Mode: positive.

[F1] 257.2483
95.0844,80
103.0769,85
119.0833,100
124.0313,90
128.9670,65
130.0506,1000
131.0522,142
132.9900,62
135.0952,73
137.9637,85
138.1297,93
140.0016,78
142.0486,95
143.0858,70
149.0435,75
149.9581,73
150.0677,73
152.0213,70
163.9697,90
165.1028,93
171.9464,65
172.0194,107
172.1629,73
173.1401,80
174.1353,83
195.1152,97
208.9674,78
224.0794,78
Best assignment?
No annotation. RT 6.9 min.

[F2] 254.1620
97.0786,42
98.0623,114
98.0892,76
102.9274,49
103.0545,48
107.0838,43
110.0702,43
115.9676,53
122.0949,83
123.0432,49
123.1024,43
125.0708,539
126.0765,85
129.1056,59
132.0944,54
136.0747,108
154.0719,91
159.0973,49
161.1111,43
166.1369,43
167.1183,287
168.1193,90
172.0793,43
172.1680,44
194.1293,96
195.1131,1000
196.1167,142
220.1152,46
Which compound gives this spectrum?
Tentatively Verpacamide A, NC(N)=NCCCC1NC(=O)C2CCCN2C1=O or a related isomer (C11H19N5O2, [M+H]+). Likely class: Carboxylic acids and derivatives. Confidence 0.63. RT 13.5 min.
Candidates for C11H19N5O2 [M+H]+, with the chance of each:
Verpacamide A, NC(N)=NCCCC1NC(=O)C2CCCN2C1=O (0.63)
none of these (0.37)
Annotated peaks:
103.0545 C8H7+
110.0702 C5H8N3+
122.0949 C8H12N+
123.0432 C7H7O2+
125.0708 C6H9N2O+
154.0719 C5H8N5O+
167.1183 C9H15N2O+ (C2H5N3O lost)
194.1293 C10H16N3O+ (CH4N2O lost)
195.1131 C10H15N2O2+ (CH5N3 lost)

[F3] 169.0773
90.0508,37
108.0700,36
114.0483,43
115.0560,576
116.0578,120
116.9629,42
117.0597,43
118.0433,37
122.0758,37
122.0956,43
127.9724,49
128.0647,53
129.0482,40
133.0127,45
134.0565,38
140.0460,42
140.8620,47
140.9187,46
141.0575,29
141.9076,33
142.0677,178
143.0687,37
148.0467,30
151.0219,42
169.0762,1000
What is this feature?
Likely formula C11H8N2 ([M+H]+, ion C11H9N2+). RT 15.2 min.

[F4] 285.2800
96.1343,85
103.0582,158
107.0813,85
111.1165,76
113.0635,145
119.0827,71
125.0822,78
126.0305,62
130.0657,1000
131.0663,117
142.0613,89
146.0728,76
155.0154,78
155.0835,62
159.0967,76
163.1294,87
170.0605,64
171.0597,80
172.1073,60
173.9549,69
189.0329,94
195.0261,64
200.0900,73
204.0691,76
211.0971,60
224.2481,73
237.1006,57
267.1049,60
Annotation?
Not annotated. RT 20.2 min.

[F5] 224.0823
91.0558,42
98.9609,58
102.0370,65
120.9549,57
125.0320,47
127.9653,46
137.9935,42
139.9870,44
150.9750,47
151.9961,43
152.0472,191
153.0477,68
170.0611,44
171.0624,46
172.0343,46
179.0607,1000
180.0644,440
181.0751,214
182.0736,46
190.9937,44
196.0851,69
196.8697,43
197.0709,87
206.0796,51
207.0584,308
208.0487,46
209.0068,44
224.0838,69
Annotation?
[M+H]+ of C13H9N3O, probably phenazine-1-carboxamide, NC(=O)c1cccc2nc3ccccc3nc12. Likely class: Diazanaphthalenes. A better scan would help confirm this. Confidence 0.88. RT 23.0 min.
Candidates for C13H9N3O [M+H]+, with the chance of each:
phenazine-1-carboxamide, NC(=O)c1cccc2nc3ccccc3nc12 (0.88)
none of these (0.12)
Annotated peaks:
91.0558 C7H7+
170.0611 C11H8NO+ (C2H2N2 lost)
179.0607 C12H7N2+ (CH3NO lost)
181.0751 C12H9N2+ (HNCO lost)
196.0851 C12H10N3+ (CO lost)
197.0709 C12H9N2O+ (HCN lost)
224.0838 C13H10N3O+ precursor

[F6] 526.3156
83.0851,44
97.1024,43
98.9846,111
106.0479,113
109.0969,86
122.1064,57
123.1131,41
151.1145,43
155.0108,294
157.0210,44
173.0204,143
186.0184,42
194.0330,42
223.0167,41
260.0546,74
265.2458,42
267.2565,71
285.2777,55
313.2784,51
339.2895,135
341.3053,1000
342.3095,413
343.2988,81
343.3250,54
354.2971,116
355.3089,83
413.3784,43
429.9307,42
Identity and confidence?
A weak lead: LPS 18:0, C24H48NO9P, [M+H]+. Confidence 0.50. RT 25.8 min.
Annotated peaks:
83.0851 C6H11+
97.1024 C7H13+
98.9846 H4O4P+
155.0108 C3H8O5P+
173.0204 C3H10O6P+
285.2777 C18H37O2+
339.2895 C21H39O3+
341.3053 C21H41O3+
354.2971 C21H40NO3+

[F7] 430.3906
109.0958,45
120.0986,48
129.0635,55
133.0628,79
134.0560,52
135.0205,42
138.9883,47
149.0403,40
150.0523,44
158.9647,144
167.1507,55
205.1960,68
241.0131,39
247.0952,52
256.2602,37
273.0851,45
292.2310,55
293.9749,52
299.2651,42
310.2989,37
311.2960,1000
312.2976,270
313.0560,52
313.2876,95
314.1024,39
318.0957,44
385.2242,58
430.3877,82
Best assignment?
Tentative composition C25H52NO4+. Confidence 0.60. RT 28.7 min.
Annotated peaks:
205.1960 C15H25+
311.2960 C20H39O2+
313.2876 C23H37+
430.3877 C25H52NO4+ precursor

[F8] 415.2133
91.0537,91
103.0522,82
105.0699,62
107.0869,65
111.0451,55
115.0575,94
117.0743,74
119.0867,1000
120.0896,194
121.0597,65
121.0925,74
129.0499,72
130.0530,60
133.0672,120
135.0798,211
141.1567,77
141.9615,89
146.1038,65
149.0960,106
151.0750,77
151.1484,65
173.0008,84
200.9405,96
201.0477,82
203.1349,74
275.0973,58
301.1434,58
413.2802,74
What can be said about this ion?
Likely formula C24H30O6 ([M+H]+, ion C24H31O6+). Confidence 0.81. RT 30.2 min.
Annotated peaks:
91.0537 C7H7+
105.0699 C8H9+
107.0869 C8H11+
111.0451 C6H7O2+
119.0867 C9H11+
135.0798 C9H11O+
149.0960 C10H13O+
151.0750 C9H11O2+
151.1484 C11H19+
301.1434 C18H21O4+

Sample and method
Species: Pseudomonas aeruginosa
Instrument: maXis
Preparation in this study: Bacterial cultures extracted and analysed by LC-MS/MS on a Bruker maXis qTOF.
Genotype: phzF2 transposon insertion mutant
Strain: PAO1 phzF2 transposon mutant
Title: Paeruginosa PAO1 - PhzF2 metabolomics
